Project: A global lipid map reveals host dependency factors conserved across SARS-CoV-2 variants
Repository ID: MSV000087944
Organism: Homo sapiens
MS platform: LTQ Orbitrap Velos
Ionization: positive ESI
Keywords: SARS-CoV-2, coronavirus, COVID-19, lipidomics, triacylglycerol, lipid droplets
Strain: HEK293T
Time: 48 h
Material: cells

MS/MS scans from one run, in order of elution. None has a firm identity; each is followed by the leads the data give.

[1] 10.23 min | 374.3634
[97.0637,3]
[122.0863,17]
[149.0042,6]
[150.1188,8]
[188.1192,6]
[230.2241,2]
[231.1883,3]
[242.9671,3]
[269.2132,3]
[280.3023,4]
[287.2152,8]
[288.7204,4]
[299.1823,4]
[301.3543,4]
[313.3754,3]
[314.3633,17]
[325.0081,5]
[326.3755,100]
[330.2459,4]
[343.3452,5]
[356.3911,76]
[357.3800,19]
Tentative composition C22H48NO3+. This scan alone may not settle the call.

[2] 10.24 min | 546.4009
[103.0850,5]
[121.0652,42] = C8H9O+
[133.0864,100]
[147.0811,6] = C10H11O+
[165.0916,45] = C10H13O2+
[171.9331,6]
[174.0397,6] = C6H8NO5+
[177.1135,22]
[185.8561,6]
[209.1173,17] = C12H17O3+
[234.2870,6]
[241.8503,6]
[247.2067,47] = C17H27O+
[273.2227,8] = C19H29O+
[285.8675,6]
[291.2331,73] = C19H31O2+
[369.8074,7]
[389.9179,6]
[394.9392,6]
[403.2355,14]
[504.7649,6]
[506.3000,9]
Tentatively CCCCCCCCCc1ccc(OCCOCCOCCOCCOCCOCCOCCO)cc1 or a related isomer (C29H52O8, [M+NH4]+).
Candidates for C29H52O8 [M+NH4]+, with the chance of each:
CCCCCCCCCc1ccc(OCCOCCOCCOCCOCCOCCOCCO)cc1: 21%
CCCCCCC(C)(C)c1ccc(OCCOCCOCCOCCOCCOCCOCCO)cc1: 17%
other: 62%

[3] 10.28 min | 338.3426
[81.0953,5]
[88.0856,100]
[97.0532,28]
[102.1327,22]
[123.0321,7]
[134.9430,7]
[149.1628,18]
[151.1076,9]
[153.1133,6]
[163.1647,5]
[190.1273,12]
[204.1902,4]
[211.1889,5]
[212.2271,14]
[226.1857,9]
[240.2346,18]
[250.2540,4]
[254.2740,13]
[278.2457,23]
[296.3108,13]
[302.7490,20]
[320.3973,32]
Tentative composition C22H44NO+. This scan alone may not settle the call. Some main peaks are unassigned, so the spectrum may be mixed.

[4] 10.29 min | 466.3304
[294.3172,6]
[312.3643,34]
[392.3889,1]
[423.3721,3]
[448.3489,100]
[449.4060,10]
The ion is C23H49NO6P+. This scan alone may not settle the call. Some main peaks are unassigned, so the spectrum may be mixed.

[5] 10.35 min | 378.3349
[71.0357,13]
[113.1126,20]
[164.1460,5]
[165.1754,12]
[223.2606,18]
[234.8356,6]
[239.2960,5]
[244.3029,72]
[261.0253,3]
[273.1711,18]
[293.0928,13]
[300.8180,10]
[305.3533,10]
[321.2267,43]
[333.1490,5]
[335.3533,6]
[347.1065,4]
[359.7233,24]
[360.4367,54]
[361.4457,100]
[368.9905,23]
Tentative composition C22H45NNaO2+. Another ion of the same compound would help confirm this. Some main peaks are unassigned, so the spectrum may be mixed.

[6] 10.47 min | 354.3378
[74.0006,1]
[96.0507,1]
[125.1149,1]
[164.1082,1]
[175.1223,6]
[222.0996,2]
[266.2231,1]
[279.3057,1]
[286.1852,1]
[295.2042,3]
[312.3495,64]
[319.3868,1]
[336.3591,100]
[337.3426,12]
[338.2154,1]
Tentative composition C22H44NO2+. Some main peaks are unassigned, so the spectrum may be mixed.

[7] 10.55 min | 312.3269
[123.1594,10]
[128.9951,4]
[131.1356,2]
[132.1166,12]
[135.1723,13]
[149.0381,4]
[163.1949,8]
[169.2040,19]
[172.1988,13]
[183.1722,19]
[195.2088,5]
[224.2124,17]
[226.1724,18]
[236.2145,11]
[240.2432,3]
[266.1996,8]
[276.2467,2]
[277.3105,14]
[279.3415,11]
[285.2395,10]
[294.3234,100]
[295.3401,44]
Tentative composition C20H42NO+. This scan alone may not settle the call. Some main peaks are unassigned, so the spectrum may be mixed.

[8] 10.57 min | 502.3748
[93.1289,6]
[116.8925,6]
[118.0894,6]
[121.0651,37] = C8H9O+
[133.0865,100]
[136.1158,7]
[165.0914,54] = C10H13O2+
[177.1132,31]
[185.8022,6]
[209.1184,25] = C12H17O3+
[243.1718,6]
[247.2062,40] = C17H27O+
[253.0331,10]
[253.0610,7]
[264.2711,7]
[271.1569,12] = C17H21NO2+•
[291.2328,68]
[340.0089,6]
[348.2679,7]
[359.2084,44] = C18H31O7+
[401.0442,9]
[453.3057,7]
Tentatively CCCCCCCCCc1ccc(OCCOCCOCCOCCOCCOCCO)cc1 or a related isomer (C27H48O7, [M+NH4]+). Class: Benzene and substituted derivatives.
Candidates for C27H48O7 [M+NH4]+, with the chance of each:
CCCCCCCCCc1ccc(OCCOCCOCCOCCOCCOCCO)cc1: 37%
CCCCCCC(C)(C)c1ccc(OCCOCCOCCOCCOCCOCCO)cc1: 29%
CCC(C)CCC(CC)c1ccc(OCCOCCOCCOCCOCCOCCO)cc1: 4%
other: 30%
